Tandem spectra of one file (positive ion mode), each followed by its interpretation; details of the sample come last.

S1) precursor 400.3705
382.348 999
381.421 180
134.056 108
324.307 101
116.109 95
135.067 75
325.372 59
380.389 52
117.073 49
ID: Tentative composition C24H48NO3+. The selected precursor is its M+2 isotope peak. It comes off at 9.9 min.

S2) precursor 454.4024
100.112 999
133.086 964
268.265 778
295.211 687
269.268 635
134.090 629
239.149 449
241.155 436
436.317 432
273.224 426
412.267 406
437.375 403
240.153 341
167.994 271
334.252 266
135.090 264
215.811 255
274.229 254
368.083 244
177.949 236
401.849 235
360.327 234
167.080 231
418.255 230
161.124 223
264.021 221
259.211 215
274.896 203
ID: Tentative composition C26H52N3O3+. A better scan would help confirm this. It comes off at 9.3 min.

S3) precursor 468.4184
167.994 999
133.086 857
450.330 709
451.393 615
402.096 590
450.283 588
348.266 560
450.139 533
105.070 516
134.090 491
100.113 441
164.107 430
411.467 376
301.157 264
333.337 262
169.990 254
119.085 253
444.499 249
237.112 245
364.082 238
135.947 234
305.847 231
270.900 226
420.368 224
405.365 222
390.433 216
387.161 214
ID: Precursor loses NH3 to 451.393. Small ions: 164.107 C10H14NO+, 133.086 C6H13O3+, 119.085 C9H11+, 105.070 C8H9+, 100.113 C6H14N+. Commonly read as 133.086 (polyethylene glycol unit), though other structures fit. No confident formula. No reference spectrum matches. It comes off at 10.3 min.

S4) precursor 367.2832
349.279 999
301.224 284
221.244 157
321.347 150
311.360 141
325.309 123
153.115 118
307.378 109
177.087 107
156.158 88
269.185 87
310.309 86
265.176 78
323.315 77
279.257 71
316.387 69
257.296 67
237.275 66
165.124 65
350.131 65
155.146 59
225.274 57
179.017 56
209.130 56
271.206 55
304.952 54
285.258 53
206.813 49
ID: Tentative composition C20H40NaO4+. Another ion of the same compound would help confirm this. Much of the strong signal is not assigned to this ion. It comes off at 10.7 min.

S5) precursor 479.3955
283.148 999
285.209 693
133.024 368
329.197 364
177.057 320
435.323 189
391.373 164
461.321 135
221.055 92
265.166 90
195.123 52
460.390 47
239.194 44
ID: Ion formula C26H55O7+; adduct and structure open. A better scan would help confirm this. Much of the strong signal is not assigned to this ion. It comes off at 9.1 min.

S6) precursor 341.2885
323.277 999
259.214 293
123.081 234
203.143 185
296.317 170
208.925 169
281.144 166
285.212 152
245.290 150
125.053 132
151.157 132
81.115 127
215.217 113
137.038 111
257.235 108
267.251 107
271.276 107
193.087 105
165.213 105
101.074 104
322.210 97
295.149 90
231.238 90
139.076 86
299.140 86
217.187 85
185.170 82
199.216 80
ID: Small ions: 139.076 C8H11O2+, 123.081 C8H11O+. No confident formula. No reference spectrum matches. It comes off at 10.4 min.

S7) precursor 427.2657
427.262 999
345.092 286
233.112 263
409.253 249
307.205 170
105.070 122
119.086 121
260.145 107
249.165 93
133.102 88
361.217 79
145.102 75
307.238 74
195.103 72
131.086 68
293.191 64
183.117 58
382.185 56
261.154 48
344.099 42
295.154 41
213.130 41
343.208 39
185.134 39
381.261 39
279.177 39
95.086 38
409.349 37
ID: Precursor loses CH2O2 to 381.261. Small ions: 145.102 C11H13+, 133.102 C10H13+, 131.086 C10H11+, 119.086 C9H11+, 105.070 C8H9+, 95.086 C7H11+. No confident formula. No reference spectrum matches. It comes off at 9.7 min.

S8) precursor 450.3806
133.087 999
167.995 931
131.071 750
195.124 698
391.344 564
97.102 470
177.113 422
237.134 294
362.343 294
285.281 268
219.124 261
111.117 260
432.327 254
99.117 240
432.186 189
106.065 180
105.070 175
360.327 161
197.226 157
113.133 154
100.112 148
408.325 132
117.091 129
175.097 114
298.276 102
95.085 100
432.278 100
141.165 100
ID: Tentative composition C24H52NO6+. Estimated probability 0.68. It comes off at 10.1 min.
Peak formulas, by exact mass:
391.344 = C22H47O5+
360.327 = C24H42NO+
285.281 = C18H37O2+
237.134 = C10H21O6+
219.124 = C10H19O5+
197.226 = C14H29+
195.124 = C8H19O5+
175.097 = C8H15O4+
141.165 = C10H21+
131.071 = C6H11O3+
117.091 = C6H13O2+
113.133 = C8H17+
111.117 = C8H15+
106.065 = C7H8N+
105.070 = C8H9+
100.112 = C6H14N+
99.117 = C7H15+
97.102 = C7H13+
95.085 = C7H11+

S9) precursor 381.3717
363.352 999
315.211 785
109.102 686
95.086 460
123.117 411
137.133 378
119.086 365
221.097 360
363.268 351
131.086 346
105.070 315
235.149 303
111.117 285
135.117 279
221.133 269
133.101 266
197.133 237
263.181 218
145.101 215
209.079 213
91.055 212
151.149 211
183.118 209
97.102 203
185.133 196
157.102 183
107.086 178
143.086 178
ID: Small ions: 157.102 C12H13+, 151.149 C11H19+, 145.101 C11H13+, 143.086 C11H11+, 137.133 C10H17+, 135.117 C10H15+, 133.101 C10H13+, 131.086 C10H11+, 123.117 C9H15+, 119.086 C9H11+, 111.117 C8H15+, 109.102 C8H13+, 107.086 C8H11+, 105.070 C8H9+, 97.102 C7H13+, 95.086 C7H11+, 91.055 C7H7+. Commonly read as 91.055 (benzyl or tropylium), though other structures fit. No confident formula. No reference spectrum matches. It comes off at 10.1 min.

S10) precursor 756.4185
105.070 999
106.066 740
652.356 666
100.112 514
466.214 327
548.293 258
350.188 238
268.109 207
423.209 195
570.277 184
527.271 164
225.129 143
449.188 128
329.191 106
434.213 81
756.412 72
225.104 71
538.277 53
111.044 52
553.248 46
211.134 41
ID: Small ions: 111.044 C6H7O2+, 106.066 C7H8N+, 105.070 C8H9+, 100.112 C6H14N+. No confident formula. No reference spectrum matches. It comes off at 9.1 min.

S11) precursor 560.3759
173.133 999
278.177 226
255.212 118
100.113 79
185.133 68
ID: Candidate ion formulas, none certain: C36H50NO4+ (100% of fragment height). Assuming C36H50NO4+: fragment formulas: 278.177 C16H24NO3+, 255.212 C19H27+, 185.133 C14H17+, 173.133 C13H17+, 100.113 C6H14N+. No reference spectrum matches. It comes off at 10.3 min.

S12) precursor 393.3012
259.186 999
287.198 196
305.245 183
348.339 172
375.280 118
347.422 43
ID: Ion formula C24H41O4+; adduct and structure open. A better scan would help confirm this. Much of the strong signal is not assigned to this ion. It comes off at 9.8 min.

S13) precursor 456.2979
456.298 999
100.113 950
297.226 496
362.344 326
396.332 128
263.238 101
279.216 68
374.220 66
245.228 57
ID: Candidate ion formulas, none certain: C25H46NO2S2+ (100% of fragment height). If right, neutral C25H45NO2S2, [M+H]+. Assuming C25H46NO2S2+: peaks explained: 396.332 C24H46NOS+, 374.220 C19H36NO2S2+, 362.344 C24H44NO+, 297.226 C18H33OS+, 279.216 C18H31S+, 263.238 C18H31O+, 245.228 C18H29+, 100.113 C6H14N+. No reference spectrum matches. It comes off at 9.8 min.

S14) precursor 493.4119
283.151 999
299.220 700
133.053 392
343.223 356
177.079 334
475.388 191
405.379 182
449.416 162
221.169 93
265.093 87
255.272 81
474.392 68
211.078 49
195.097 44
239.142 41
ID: Tentative composition C27H57O7+. Another ion of the same compound would help confirm this. Much of the strong signal is not assigned to this ion. It comes off at 10.0 min.

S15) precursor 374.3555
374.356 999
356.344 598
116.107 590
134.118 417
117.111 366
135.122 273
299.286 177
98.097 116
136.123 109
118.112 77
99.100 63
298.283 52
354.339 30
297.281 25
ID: Tentative composition C22H46NO3+. The selected precursor is its M+2 isotope peak. It comes off at 9.6 min.

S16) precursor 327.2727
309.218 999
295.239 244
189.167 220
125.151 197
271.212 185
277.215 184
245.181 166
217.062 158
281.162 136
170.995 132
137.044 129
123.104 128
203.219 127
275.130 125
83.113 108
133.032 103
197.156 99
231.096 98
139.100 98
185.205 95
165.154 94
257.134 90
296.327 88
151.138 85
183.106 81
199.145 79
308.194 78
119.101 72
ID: No confident formula. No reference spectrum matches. It comes off at 9.8 min.

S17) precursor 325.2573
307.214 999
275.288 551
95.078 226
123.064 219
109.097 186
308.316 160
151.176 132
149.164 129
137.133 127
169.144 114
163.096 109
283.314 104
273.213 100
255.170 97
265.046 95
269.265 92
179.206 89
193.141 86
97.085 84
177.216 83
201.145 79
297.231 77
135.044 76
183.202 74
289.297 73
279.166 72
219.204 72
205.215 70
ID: Small ions: 137.133 C10H17+. No confident formula. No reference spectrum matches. It comes off at 9.3 min.

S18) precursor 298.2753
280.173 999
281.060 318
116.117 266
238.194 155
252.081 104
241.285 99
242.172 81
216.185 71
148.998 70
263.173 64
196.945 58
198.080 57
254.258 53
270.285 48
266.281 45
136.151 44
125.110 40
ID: Tentative composition C18H36NO2+. Much of the strong signal is not assigned to this ion. It comes off at 9.3 min.

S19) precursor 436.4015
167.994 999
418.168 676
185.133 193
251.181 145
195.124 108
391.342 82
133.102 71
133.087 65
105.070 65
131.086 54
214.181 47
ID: Tentative composition C24H54NO5+. A better scan would help confirm this. It comes off at 9.6 min.

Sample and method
Sample origin: Homo sapiens
Instrument: LTQ Orbitrap Velos
Study design: Lipidomics of human HEK293T cells to see how SARS-CoV-2 changes host lipids. Cells were either infected with SARS-CoV-2 or mock-infected, or transfected with individual viral proteins or an empty vector control.
Material: cells
Strain: HEK293T-ACE2
Time: 24 h
Treatment: SARS-CoV-2 infection (USA-WA1/2020)
Project: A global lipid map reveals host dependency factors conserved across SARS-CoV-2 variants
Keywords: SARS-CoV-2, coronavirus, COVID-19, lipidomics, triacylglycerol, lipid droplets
